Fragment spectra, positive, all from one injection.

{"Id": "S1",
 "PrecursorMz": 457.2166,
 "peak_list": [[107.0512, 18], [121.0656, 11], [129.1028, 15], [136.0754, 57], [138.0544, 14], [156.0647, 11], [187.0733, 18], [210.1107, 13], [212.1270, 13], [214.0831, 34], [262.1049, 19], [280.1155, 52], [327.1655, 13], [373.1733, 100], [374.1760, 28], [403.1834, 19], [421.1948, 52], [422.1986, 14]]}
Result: Ion C21H33N2O9+, likely [M+H]+ of C21H32N2O9; structure open. Likely class: Carboxylic acids and derivatives. Observed at 3.2 min.
Annotated peaks: 121.0656 C8H9O+ | 129.1028 C6H13N2O+ | 136.0754 C8H10NO+ | 138.0544 C7H8NO2+ | 156.0647 C7H10NO3+ | 212.1270 C11H18NO3+ | 214.0831 C10H14O5+• | 327.1655 C13H27O9+ | 403.1834 C18H29NO9+• | 421.1948 C21H29N2O7+

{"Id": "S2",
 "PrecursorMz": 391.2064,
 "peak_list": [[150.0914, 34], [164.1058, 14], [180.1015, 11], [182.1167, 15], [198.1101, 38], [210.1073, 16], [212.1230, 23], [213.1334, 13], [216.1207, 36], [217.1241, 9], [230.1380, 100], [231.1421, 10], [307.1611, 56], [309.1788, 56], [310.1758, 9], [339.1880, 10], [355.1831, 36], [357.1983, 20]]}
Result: Ion C17H31N2O8+, likely [M+H]+ of C17H30N2O8; structure open. Likely class: Carboxylic acids and derivatives. A better scan would help confirm this. Observed at 2.3 min.
Possible structures for C17H30N2O8 [M+H]+ (probability): CC(C)CC(NCC(=O)C(O)C(O)C(O)CO)C(=O)N1CCCC1C(=O)O (in silico) (0.14) | something else (0.86)
Annotated peaks: 150.0914 C9H12NO+ | 180.1015 C10H14NO2+ | 182.1167 C10H16NO2+ | 230.1380 C11H20NO4+

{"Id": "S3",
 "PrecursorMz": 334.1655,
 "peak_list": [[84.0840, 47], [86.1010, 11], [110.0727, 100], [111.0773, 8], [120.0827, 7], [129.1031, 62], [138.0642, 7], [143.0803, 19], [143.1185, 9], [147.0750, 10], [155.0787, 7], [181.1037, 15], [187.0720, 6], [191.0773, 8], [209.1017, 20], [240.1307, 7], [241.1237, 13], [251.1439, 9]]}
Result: By mass alone: 143.1185 C7H15N2O+, 129.1031 C6H13N2O+. Observed at 3.1 min.

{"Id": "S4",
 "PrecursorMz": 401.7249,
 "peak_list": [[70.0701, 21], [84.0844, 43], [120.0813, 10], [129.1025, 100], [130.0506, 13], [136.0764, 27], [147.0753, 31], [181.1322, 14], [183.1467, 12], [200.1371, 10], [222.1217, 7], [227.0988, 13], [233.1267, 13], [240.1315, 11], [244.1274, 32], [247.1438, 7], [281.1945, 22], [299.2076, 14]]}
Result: By mass alone: 136.0764 C8H10NO+, 130.0506 C5H8NO3+, 129.1025 C6H13N2O+, 120.0813 C8H10N+. Commonly read as 136.0764 (tyrosine immonium), though other structures fit. Observed at 3.2 min.

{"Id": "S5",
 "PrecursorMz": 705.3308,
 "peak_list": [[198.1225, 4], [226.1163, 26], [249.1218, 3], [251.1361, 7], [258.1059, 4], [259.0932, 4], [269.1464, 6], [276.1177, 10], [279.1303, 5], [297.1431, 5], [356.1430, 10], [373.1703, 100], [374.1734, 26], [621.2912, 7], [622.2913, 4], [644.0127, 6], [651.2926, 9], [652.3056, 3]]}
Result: Unknown. Observed at 3.2 min.

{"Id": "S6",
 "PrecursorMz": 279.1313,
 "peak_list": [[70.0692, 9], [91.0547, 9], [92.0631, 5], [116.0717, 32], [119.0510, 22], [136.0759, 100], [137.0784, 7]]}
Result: By mass alone: 136.0759 C8H10NO+, 91.0547 C7H7+. Commonly read as 136.0759 (tyrosine immonium), though other structures fit. Observed at 1.0 min.

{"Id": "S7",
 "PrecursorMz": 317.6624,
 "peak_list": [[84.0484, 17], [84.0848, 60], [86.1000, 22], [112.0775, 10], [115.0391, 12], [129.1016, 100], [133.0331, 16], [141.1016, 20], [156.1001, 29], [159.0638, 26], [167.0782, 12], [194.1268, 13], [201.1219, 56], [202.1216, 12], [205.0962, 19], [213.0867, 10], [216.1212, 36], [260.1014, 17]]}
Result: By mass alone: 115.0391 C5H7O3+. Observed at 2.8 min.

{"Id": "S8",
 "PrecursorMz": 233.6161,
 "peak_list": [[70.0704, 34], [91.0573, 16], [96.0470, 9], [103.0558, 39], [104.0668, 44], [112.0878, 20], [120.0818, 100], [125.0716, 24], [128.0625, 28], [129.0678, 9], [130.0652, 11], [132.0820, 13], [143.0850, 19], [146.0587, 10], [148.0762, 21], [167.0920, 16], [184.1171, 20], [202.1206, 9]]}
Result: Not annotated. Observed at 0.7 min.

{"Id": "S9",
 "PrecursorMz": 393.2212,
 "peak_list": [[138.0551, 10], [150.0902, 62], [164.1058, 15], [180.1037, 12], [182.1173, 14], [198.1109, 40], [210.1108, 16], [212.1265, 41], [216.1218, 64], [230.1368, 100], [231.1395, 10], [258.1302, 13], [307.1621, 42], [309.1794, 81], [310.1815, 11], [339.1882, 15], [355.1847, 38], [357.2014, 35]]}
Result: Ion C17H33N2O8+, likely [M+H]+ of C17H32N2O8; structure open. Observed at 2.3 min.

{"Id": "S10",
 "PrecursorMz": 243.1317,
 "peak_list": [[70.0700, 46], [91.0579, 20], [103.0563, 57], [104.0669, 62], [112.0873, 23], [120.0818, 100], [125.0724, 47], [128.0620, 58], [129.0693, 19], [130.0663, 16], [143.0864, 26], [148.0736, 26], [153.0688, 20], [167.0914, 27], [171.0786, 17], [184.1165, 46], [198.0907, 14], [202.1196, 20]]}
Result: Unassigned. Observed at 0.8 min.

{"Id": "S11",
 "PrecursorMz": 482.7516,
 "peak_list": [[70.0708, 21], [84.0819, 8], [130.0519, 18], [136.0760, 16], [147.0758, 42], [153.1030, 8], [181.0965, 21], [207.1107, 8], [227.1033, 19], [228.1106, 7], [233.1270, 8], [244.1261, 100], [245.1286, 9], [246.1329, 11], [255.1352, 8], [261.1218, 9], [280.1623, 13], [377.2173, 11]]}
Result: By mass alone: 153.1030 C8H13N2O+, 147.0758 C5H11N2O3+, 136.0760 C8H10NO+. Commonly read as 136.0760 (tyrosine immonium), though other structures fit. Observed at 3.2 min.

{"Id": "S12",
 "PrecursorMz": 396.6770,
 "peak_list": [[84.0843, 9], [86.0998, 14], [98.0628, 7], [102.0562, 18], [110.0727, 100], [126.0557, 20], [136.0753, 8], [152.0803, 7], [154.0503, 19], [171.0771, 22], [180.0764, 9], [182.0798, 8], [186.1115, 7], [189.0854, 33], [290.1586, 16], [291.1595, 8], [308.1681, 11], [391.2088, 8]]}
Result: By mass alone: 154.0503 C7H8NO3+, 126.0557 C6H8NO2+. Observed at 3.2 min.

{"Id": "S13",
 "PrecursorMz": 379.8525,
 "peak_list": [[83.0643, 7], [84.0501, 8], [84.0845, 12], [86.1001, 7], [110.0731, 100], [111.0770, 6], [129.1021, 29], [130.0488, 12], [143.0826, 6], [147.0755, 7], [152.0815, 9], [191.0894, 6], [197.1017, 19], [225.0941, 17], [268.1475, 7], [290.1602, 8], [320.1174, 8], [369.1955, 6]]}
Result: By mass alone: 152.0815 C7H10N3O+, 147.0755 C5H11N2O3+. Observed at 3.3 min.

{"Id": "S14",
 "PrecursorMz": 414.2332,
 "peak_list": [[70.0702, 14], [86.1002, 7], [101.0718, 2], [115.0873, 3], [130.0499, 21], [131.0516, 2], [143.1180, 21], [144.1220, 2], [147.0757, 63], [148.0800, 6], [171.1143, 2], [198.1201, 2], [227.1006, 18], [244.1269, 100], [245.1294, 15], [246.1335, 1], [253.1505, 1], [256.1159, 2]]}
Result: Ion C18H32N5O6+, likely [M+H]+ of C18H31N5O6; structure open. Observed at 2.6 min.

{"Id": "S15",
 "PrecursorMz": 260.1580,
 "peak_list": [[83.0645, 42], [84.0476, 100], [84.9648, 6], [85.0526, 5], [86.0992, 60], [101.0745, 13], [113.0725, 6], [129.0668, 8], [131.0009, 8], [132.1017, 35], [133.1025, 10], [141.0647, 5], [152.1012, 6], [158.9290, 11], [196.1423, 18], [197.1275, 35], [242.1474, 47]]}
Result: Mass differences fit H2O to 242.1474, CH2O2 + H2O to 196.1423. Observed at 0.8 min.

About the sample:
Source given for the study: food metagenome
Mass spectrometer: maXis
Preparation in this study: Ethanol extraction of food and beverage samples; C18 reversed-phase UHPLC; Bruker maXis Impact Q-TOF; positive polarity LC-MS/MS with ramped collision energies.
Study design: A reference collection of about 3500 food and beverage samples from the Global FoodOmics Project, analysed by untargeted LC-MS/MS to support a food-specific spectral search tool. The runs are not arranged as a controlled experiment with comparison groups.
Method: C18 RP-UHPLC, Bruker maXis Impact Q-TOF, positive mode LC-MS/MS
Material: food and beverage
Extract: ethanol
Dataset: Global Foodomics dataset 3500
MassIVE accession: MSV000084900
